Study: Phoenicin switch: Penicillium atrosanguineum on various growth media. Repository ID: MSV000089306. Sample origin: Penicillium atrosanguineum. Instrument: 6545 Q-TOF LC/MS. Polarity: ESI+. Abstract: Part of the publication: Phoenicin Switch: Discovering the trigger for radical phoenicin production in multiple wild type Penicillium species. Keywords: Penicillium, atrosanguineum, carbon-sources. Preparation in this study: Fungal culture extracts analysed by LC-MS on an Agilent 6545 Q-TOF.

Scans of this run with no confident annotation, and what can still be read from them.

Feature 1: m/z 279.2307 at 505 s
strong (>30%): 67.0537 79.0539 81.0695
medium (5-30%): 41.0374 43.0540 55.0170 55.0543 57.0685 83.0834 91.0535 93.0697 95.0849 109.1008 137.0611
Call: Ion C18H31O2+, likely [M+H]+ of C18H30O2; structure open. Estimated probability 0.73.
Fragment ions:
- 109.1008: C8H13+
- 95.0849: C7H11+
- 93.0697: C7H9+
- 91.0535: C7H7+
- 81.0695: C6H9+
- 79.0539: C6H7+
- 67.0537: C5H7+
- 55.0543: C4H7+
- 55.0170: C3H3O+
- 43.0540: C3H7+

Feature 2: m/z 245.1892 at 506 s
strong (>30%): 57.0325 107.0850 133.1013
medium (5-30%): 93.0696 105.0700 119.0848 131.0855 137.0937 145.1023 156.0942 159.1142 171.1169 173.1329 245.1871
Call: Tentative composition C17H25O+. Estimated probability 0.70.
Fragment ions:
- 245.1871: C17H25O+ precursor
- 173.1329: C13H17+ loss of C4H8O
- 171.1169: C13H15+ loss of C4H10O
- 133.1013: C10H13+
- 131.0855: C10H11+
- 119.0848: C9H11+
- 107.0850: C8H11+
- 105.0700: C8H9+
- 93.0696: C7H9+
- 57.0325: C3H5O+

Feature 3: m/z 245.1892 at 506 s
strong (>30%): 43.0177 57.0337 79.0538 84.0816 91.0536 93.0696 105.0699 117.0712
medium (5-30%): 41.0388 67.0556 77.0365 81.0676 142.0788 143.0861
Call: Small ions: 105.0699 C8H9+, 93.0696 C7H9+, 91.0536 C7H7+, 79.0538 C6H7+, 57.0337 C3H5O+, 43.0177 C2H3O+, 41.0388 C3H5+.

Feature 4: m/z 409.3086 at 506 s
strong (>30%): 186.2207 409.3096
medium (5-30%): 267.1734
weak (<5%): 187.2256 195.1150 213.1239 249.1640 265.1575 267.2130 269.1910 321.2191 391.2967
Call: Formula candidates: C20H45N2O4S+ (score 0.25, explains 65%).

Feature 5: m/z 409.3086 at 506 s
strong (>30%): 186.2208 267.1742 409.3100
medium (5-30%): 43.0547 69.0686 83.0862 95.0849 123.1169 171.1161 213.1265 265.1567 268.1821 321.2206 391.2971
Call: Neutral losses: H2O to 391.2971. Small ions: 171.1161 C13H15+, 123.1169 C9H15+, 95.0849 C7H11+, 43.0547 C3H7+.

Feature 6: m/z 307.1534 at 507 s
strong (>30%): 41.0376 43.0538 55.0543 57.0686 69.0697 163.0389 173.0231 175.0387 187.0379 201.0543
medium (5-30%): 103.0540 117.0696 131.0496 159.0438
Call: Ion C17H23O5+, likely [M+H]+ of C17H22O5; structure open. Estimated probability 0.92.
Fragment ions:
- 175.0387: C10H7O3+
- 163.0389: C9H7O3+
- 159.0438: C10H7O2+
- 131.0496: C9H7O+
- 117.0696: C9H9+
- 103.0540: C8H7+
- 69.0697: C5H9+
- 55.0543: C4H7+
- 43.0538: C3H7+
- 41.0376: C3H5+
Chance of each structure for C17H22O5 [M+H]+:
- 0.15 CCCCCCCC1CC2=CC(=O)C(C(=O)O)=C(O)C2=CO1
- 0.85 other

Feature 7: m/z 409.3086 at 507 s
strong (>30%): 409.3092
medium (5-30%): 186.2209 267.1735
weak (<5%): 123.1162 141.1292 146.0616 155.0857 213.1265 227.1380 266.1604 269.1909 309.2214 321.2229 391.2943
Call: Small ions: 155.0857 C12H11+, 123.1162 C9H15+. Formula candidates: C20H45N2O4S+ (score 0.16, explains 54%).

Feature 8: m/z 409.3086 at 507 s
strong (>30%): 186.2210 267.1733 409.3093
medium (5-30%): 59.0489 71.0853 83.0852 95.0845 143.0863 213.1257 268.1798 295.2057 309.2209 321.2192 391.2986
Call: Neutral losses: H2O to 391.2986. Small ions: 83.0852 C6H11+, 71.0853 C5H11+, 59.0489 C3H7O+. Formula candidates: C20H45N2O4S+ (score 0.18, explains 67%).

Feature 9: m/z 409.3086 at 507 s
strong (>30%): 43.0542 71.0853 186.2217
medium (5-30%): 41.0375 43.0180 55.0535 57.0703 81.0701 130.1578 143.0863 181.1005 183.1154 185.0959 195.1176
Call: Small ions: 81.0701 C6H9+, 71.0853 C5H11+, 57.0703 C4H9+, 55.0535 C4H7+, 43.0542 C3H7+, 43.0180 C2H3O+.

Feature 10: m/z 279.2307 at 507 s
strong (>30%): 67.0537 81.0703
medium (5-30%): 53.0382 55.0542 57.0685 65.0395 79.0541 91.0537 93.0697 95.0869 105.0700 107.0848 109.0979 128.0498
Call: Ion C18H31O2+, likely [M+H]+ of C18H30O2; structure open. Estimated probability 0.73.
Fragment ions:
- 107.0848: C8H11+
- 105.0700: C8H9+
- 93.0697: C7H9+
- 91.0537: C7H7+
- 81.0703: C6H9+
- 79.0541: C6H7+
- 67.0537: C5H7+
- 65.0395: C5H5+
- 55.0542: C4H7+
- 53.0382: C4H5+

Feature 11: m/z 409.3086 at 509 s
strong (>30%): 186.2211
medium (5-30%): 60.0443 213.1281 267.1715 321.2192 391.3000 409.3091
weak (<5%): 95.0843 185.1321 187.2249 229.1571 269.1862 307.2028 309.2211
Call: Small ions: 60.0443 C2H6NO+. Formula candidates: C20H45N2O4S+ (score 0.19, explains 47%).

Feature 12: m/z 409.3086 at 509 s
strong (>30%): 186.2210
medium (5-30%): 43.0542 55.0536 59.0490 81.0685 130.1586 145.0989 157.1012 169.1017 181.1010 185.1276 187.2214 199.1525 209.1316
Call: Small ions: 169.1017 C13H13+, 157.1012 C12H13+, 130.1586 C8H20N+, 59.0490 C3H7O+, 55.0536 C4H7+, 43.0542 C3H7+. Formula candidates: C20H45N2O4S+ (score 0.11, explains 64%).

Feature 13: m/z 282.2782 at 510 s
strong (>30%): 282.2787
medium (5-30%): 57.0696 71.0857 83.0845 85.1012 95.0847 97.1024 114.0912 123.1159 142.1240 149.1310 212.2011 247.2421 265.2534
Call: Ion formula C18H36NO+; adduct and structure open. Estimated probability 1.00.
Fragment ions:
- 282.2787: C18H36NO+ precursor
- 265.2534: C18H33O+ loss of NH3
- 247.2421: C18H31+ loss of H2O + NH3
- 212.2011: C13H26NO+ loss of C5H10
- 123.1159: C9H15+
- 114.0912: C6H12NO+
- 95.0847: C7H11+
- 85.1012: C6H13+
- 83.0845: C6H11+
- 71.0857: C5H11+
- 57.0696: C4H9+

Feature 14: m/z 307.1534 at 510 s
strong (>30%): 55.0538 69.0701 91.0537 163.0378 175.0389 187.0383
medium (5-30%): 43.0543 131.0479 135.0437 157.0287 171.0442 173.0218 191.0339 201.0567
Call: Tentative composition C17H23O5+. A better scan would help confirm this. Estimated probability 0.78.
Fragment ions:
- 191.0339: C10H7O4+
- 175.0389: C10H7O3+
- 163.0378: C9H7O3+
- 135.0437: C8H7O2+
- 91.0537: C7H7+
- 69.0701: C5H9+
- 55.0538: C4H7+
- 43.0543: C3H7+

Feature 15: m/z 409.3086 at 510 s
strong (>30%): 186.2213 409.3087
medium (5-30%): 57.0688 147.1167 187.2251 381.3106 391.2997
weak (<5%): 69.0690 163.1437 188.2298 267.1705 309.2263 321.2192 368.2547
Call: Small ions: 147.1167 C11H15+. Formula candidates: C20H45N2O4S+ (score 0.15, explains 42%).
